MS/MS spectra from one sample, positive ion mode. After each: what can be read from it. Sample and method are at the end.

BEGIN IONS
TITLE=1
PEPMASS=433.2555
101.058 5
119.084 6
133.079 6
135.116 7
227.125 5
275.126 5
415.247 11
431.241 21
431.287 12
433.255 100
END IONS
Tentative composition C23H38NaO6+. Retention 279 s.

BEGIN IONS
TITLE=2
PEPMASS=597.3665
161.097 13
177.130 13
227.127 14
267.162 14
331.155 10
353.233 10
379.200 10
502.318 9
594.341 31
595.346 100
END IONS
Not annotated. Retention 280 s.

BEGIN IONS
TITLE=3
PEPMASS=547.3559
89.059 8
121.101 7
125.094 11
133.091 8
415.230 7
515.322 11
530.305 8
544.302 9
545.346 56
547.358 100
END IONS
Fragments with one fitting formula: 121.101 C9H13+. Retention 280 s.

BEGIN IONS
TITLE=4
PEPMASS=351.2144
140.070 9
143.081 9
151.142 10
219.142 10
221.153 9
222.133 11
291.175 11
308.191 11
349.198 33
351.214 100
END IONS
Tentative composition C18H32NaO5+. This ion alone may not settle the call. Retention 283 s.

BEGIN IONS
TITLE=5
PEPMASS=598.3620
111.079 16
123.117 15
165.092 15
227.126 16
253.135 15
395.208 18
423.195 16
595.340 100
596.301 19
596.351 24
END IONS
Fragments with one fitting formula: 123.117 C9H15+. Retention 284 s.

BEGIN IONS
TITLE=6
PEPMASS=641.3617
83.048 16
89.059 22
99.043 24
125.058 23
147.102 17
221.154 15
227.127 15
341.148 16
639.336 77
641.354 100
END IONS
Fragments with one fitting formula: 147.102 C7H15O3+. Retention 288 s.

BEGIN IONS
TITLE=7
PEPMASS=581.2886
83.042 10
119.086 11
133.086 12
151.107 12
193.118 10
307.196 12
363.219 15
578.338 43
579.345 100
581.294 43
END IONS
Fragments with one fitting formula: 151.107 C5H15N2O3+, 133.086 C6H13O3+, 119.086 C9H11+. Retention 302 s.

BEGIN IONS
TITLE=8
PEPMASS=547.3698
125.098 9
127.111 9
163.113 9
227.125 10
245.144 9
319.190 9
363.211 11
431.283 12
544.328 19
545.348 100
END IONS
Fragments with one fitting formula: 127.111 C8H15O+. Retention 307 s.

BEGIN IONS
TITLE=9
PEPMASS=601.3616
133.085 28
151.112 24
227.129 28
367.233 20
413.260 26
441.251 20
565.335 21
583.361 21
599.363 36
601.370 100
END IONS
Unknown. Retention 317 s.

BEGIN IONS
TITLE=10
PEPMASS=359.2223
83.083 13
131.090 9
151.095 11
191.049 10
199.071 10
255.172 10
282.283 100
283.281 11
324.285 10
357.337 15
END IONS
Tentative composition C22H31O4+. Some main peaks are unassigned, so the spectrum may be mixed. Retention 349 s.

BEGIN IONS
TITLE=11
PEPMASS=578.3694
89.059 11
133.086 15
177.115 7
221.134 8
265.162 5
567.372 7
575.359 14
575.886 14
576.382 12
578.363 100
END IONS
Fragments with one fitting formula: 133.086 C6H13O3+. Possible markers: 133.086 (polyethylene glycol unit). Retention 361 s.

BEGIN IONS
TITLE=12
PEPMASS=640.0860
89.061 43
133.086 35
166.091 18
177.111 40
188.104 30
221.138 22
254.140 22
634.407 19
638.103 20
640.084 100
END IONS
Fragments with one fitting formula: 133.086 C6H13O3+. Possible markers: 133.086 (polyethylene glycol unit). Retention 464 s.

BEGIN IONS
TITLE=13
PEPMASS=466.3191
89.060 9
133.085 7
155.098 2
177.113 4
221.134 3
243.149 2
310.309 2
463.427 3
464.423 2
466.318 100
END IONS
Fragments with one fitting formula: 89.060 C4H9O2+. Possible markers: 89.060 (polyethylene glycol unit). Retention 488 s.

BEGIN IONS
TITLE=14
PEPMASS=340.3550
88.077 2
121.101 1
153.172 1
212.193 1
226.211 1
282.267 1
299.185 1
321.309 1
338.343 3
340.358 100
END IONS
Fragments with one fitting formula: 121.101 C9H13+. Retention 507 s.

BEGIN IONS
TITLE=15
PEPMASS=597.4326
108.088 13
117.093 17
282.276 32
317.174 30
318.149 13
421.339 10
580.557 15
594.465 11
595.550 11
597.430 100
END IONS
Not annotated. Retention 511 s.

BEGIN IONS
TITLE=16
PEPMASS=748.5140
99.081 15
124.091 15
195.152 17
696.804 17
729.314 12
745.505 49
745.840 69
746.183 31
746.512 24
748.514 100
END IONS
Fragments with one fitting formula: 99.081 C6H11O+. Retention 565 s.

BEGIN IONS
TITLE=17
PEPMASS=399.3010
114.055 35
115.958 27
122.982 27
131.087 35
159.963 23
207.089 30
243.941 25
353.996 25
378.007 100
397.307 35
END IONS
Fragments with one fitting formula: 114.055 C5H8NO2+. Retention 595 s.
